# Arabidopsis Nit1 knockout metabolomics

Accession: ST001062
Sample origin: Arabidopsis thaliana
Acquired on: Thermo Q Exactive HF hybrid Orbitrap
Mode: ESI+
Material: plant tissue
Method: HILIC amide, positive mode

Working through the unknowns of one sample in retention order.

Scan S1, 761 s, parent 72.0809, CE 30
strong (>30%): 72.0809 [C4H10N+ (precursor)] 55.0546 [C4H7+]
medium (5-30%): 57.0577
weak (<5%): 56.0497 [C3H6N+] 68.9291 53.4607
Annotation?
Tentative composition C4H10N+. May be an in-source fragment. (p = 0.87)

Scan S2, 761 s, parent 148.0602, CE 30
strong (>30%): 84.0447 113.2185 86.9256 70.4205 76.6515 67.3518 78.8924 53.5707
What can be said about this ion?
Tentative composition C5H10NO4+. Some main peaks are unassigned, so the spectrum may be mixed.

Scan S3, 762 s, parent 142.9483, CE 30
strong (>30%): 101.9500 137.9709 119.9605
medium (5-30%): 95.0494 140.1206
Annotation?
Likely inorganic or metal-containing ion. (p = 0.80) The spectrum may be mixed.

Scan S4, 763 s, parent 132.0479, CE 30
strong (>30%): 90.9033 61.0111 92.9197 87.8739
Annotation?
Tentative composition C5H10NOS+. Some main peaks are unassigned, so the spectrum may be mixed.

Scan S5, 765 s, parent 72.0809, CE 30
strong (>30%): 72.0809 [C4H10N+ (precursor)] 55.0546 [C4H7+]
medium (5-30%): 57.0577
weak (<5%): 61.9595
Annotation?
The ion is C4H10N+. May be an in-source fragment. (p = 1.00)

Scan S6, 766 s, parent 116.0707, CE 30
strong (>30%): 70.0653 [C4H8N+]
medium (5-30%): 116.0703 [C5H10NO2+ (precursor)] 56.4572 107.6682 86.4954 52.3211 91.5193
Which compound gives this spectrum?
Ion C5H10NO2+, likely [M+H]+ of C5H9NO2; structure open. Likely class: Carboxylic acids and derivatives. This scan alone may not settle the call. (p = 0.73).
Ranked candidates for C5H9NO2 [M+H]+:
Proline, O=C(O)C1CCCN1, p=0.32
not listed, p=0.68

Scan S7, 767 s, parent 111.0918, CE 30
strong (>30%): 111.0919 [C6H11N2+ (precursor)]
medium (5-30%): 70.0654 [C4H8N+]
weak (<5%): 56.6593
Identity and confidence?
The ion is C6H11N2+. This scan alone may not settle the call. (p = 0.98)

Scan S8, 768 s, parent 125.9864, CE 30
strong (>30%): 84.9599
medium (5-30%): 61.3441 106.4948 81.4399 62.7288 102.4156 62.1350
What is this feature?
Likely inorganic or metal-containing ion. This scan alone may not settle the call. (p = 0.77)

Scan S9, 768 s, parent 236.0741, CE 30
strong (>30%): 219.0476 [C12H11O2S+] 141.0008 [C6H5O2S+ (*S(=O)(=O)c1ccccc1)]
medium (5-30%): 217.5191 217.4978 95.0491 [C6H7O+] 188.7307 79.1993 57.6862
weak (<5%): 56.5461
Which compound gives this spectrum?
Best structure, with high confidence: Diphenylsulfone, O=S(=O)(c1ccccc1)c1ccccc1 (C12H10O2S, [M+NH4]+). Likely class: Benzene and substituted derivatives. (p = 0.95).
Ranked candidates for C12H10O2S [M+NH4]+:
Diphenylsulfone, O=S(=O)(c1ccccc1)c1ccccc1, p=0.95
not listed, p=0.05

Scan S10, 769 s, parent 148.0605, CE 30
strong (>30%): 84.0445 [C4H6NO+] 102.0549 [C4H8NO2+] 63.9004 107.3581 56.4863
Identity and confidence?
[M+H]+ of C5H9NO4; a weak lead is glutamic acid, NC(CCC(=O)O)C(=O)O or something close to it. (p = 0.51).
Ranked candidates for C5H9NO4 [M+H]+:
glutamic acid, NC(CCC(=O)O)C(=O)O, p=0.41
threo-beta-Methylaspartic acid, CC(C(=O)O)C(N)C(=O)O, p=0.11
3-(Carboxymethylamino)propanoic acid, O=C(O)CCNCC(=O)O, p=0.07
not listed, p=0.41

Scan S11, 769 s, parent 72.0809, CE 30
strong (>30%): 72.0809 [C4H10N+ (precursor)] 55.0546 [C4H7+]
medium (5-30%): 57.0576
weak (<5%): 63.5404 60.0688
What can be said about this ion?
The ion is C4H10N+. May be an in-source fragment. (p = 1.00)

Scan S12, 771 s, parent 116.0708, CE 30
strong (>30%): 70.0653 [C4H8N+]
medium (5-30%): 116.0707 [C5H10NO2+ (precursor)] 61.7304 62.8122
weak (<5%): 93.7342
Best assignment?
The ion is C5H10NO2+. Likely class: Carboxylic acids and derivatives. This scan alone may not settle the call. (p = 0.98).
Ranked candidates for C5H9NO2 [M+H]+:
Proline, O=C(O)C1CCCN1, p=0.32
not listed, p=0.68

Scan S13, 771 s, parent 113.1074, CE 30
strong (>30%): 113.1076 [C6H13N2+ (precursor)] 96.0808 [C6H10N+] 70.0653 [C4H8N+]
medium (5-30%): 94.7874
What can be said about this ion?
The ion is C6H13N2+. (p = 1.00).
Ranked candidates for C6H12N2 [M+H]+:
2,4,5-trimethyl-2,3-dihydro-1H-imidazole, CC1=C(C)NC(C)N1, p=0.07
5,6-dimethyl-1,2,3,6-tetrahydropyrazine, CC1=NCCNC1C, p=0.07
1,2,3,6,7,8-hexahydro-1,4-diazocine, C1=NCCNCCC1, p=0.07
1-[(2R)-pyrrolidin-2-yl]ethanimine, CC(=N)C1CCCN1, p=0.03
not listed, p=0.76

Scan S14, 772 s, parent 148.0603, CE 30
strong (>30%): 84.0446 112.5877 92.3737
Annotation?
The ion is C5H10NO4+. This scan alone may not settle the call. Some main peaks are unassigned, so the spectrum may be mixed.

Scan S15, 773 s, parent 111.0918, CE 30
strong (>30%): 111.0918 [C6H11N2+ (precursor)]
medium (5-30%): 70.0652 [C4H8N+]
weak (<5%): 105.8026 85.8341 59.4879 94.4613 77.1649 56.1557
Which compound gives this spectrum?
The ion is C6H11N2+. This scan alone may not settle the call. (p = 0.97)

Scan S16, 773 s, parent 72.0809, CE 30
strong (>30%): 72.0809 [C4H10N+ (precursor)] 55.0546 [C4H7+]
medium (5-30%): 57.0577
weak (<5%): 67.9251 53.8884
Best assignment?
The ion is C4H10N+. May be an in-source fragment. (p = 1.00)

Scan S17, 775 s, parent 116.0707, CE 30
strong (>30%): 70.0653 [C4H8N+]
medium (5-30%): 116.0706 [C5H10NO2+ (precursor)] 113.4801 92.1475
weak (<5%): 53.3930
Best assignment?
Ion C5H10NO2+, likely [M+H]+ of C5H9NO2; structure open. Likely class: Carboxylic acids and derivatives. This scan alone may not settle the call. (p = 0.73).
Ranked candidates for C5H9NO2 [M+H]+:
Proline, O=C(O)C1CCCN1, p=0.32
not listed, p=0.68

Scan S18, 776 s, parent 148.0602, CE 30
strong (>30%): 84.0444 [C4H6NO+] 102.0549 [C4H8NO2+]
medium (5-30%): 132.0839 119.0802 74.0908 73.0760
Identity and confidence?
Tentatively glutamic acid, NC(CCC(=O)O)C(=O)O (C5H9NO4, [M+H]+). Likely class: Carboxylic acids and derivatives. (p = 0.60).
Ranked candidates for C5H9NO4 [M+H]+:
glutamic acid, NC(CCC(=O)O)C(=O)O, p=0.60
not listed, p=0.40

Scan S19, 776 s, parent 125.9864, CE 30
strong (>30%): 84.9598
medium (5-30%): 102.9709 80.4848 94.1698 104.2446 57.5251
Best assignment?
Likely calcium adduct ion: CaC3H4NO2+. This scan alone may not settle the call. (p = 0.88)

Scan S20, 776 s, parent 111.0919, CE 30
strong (>30%): 111.0918 [C6H11N2+ (precursor)]
medium (5-30%): 70.0653 [C4H8N+]
weak (<5%): 63.2407 51.8261 81.4360
Best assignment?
The ion is C6H11N2+. This scan alone may not settle the call. (p = 0.97)

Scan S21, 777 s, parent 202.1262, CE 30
strong (>30%): 202.1261 [C10H20NOS+ (precursor)] 138.1279 [C9H16N+ (*CCCCCCCCC#N)]
medium (5-30%): 93.0700 [C7H9+] 178.9599 114.9562 121.1012 [C9H13+] 96.0809 [C6H10N+ (*CCCCCC#N)] 132.9668
weak (<5%): 82.0652 [C5H8N+ (*CCCCC#N)] 81.0698 [C6H9+] 65.0058 [CH5OS+] 95.0853 [C7H11+] 79.0544 [C6H7+] 147.8183
What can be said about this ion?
Likely 9-methanesulfinylnonanenitrile, C[S+]([O-])CCCCCCCCC#N (C10H19NOS, [M+H]+). Likely class: Sulfoxides. (p = 0.78).
Ranked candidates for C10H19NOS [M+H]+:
9-methanesulfinylnonanenitrile, C[S+]([O-])CCCCCCCCC#N, p=0.78
not listed, p=0.22

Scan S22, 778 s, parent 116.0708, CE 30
strong (>30%): 70.0653 [C4H8N+ pyrrolinium (proline/pyrrolidine immonium)]
medium (5-30%): 116.0702 [C5H10NO2+ (precursor)] 101.8106 110.4762 67.1384 70.2525 69.0623
What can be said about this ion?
Best structure, with high confidence: Proline, O=C(O)C1CCCN1 (C5H9NO2, [M+H]+). Likely class: Carboxylic acids and derivatives. This scan alone may not settle the call. (p = 0.90).
Ranked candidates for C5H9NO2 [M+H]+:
Proline, O=C(O)C1CCCN1, p=0.90
not listed, p=0.10
